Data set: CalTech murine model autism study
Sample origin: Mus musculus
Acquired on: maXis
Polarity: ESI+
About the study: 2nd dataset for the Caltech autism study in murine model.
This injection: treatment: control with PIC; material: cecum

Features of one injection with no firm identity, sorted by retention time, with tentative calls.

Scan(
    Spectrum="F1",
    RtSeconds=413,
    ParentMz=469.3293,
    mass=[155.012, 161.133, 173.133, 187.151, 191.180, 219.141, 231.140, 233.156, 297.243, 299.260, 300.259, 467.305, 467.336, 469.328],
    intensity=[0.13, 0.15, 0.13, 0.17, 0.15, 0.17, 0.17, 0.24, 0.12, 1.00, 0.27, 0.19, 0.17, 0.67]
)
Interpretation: Ion formula C30H45O4+; adduct and structure open. A better scan would help confirm this. (p = 0.94).
Possible structures for C30H46O5 [M+H-H2O]+ (probability): CC1(C(=O)O)CCC2(C(=O)O)CCC3(C)C(=CCC4C5(C)CCC(O)C(C)(C)C5CCC43C)C2C1 16%; Quinovic acid, CC1CCC2(C(=O)O)CCC3(C(=O)O)C(=CCC4C5(C)CCC(O)C(C)(C)C5CCC43C)C2C1C 10%; other 74%
Fragment ions: 161.133: C12H17+; 173.133: C13H17+; 191.180: C14H23+; 231.140: C15H19O2+; 297.243: C18H33O3+; 299.260: C18H35O3+; 469.328: precursor

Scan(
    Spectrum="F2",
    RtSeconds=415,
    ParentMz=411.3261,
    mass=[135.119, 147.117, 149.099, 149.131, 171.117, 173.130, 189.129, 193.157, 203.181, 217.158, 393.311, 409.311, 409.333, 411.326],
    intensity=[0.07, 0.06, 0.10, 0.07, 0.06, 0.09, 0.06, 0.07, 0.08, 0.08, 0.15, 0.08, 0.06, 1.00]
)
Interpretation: Ion formula C28H43O2+; adduct and structure open.

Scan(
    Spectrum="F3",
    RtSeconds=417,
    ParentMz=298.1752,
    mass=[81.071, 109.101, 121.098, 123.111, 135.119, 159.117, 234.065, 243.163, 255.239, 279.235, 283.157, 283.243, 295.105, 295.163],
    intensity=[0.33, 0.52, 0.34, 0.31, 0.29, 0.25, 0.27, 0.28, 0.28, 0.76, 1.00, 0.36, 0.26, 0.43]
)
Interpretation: Small ions: 159.117 C12H15+, 109.101 C8H13+. Formula: undetermined. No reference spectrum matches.

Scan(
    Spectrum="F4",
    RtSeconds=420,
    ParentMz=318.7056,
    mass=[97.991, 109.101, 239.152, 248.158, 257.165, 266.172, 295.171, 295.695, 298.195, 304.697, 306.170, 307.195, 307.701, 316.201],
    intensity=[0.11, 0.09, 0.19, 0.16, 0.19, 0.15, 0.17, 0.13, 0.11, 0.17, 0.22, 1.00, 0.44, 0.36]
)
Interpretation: Small ions: 109.101 C8H13+. Formula: undetermined. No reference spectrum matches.

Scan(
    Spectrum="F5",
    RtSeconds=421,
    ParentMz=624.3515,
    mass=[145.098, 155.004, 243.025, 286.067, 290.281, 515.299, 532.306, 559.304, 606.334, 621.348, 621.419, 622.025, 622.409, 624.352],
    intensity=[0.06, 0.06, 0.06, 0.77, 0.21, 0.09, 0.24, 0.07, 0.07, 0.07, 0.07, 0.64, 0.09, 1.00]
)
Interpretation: Formula: undetermined. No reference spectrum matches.

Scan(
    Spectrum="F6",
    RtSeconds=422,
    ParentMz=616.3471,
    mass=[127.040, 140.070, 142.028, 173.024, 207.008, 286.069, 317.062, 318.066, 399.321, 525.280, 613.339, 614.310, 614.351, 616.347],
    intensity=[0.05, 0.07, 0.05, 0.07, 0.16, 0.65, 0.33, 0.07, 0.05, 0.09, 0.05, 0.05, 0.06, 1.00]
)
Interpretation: Ion C27H55NO12P+, likely [M+H]+ of C27H54NO12P; structure open. Class: Glycerophospholipids. A better scan would help confirm this. (p = 0.74).
Possible structures for C27H54NO12P [M+H]+ (probability): CCCCCCCCCCCCCCCC(=O)OCC(O)COP(=O)(O)OCCNCC1(O)OCC(O)C(O)C1O 28%; CCCCCCCCCCCCCCCC(=O)OC(CO)COP(=O)(O)OCCNCC1(O)OCC(O)C(O)C1O 9%; other 63%
Fragment ions: 140.070: C7H10NO2+; 525.280: C24H46O10P+ (loss of C3H9NO2); 616.347: precursor

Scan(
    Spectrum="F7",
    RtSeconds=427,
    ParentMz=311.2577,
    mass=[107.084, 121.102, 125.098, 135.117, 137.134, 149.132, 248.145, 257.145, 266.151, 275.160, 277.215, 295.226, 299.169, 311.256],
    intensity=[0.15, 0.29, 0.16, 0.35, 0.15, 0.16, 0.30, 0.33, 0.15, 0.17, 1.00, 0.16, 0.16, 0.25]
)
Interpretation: Ion formula probably C19H35O3+.

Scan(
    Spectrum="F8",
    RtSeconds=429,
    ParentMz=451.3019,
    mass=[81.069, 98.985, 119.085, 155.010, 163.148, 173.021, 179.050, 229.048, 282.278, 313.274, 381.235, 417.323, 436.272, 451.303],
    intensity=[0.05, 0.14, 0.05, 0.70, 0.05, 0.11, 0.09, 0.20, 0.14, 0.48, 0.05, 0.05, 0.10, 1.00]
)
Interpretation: Small ions: 163.148 C12H19+, 119.085 C9H11+. Formula: undetermined. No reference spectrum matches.
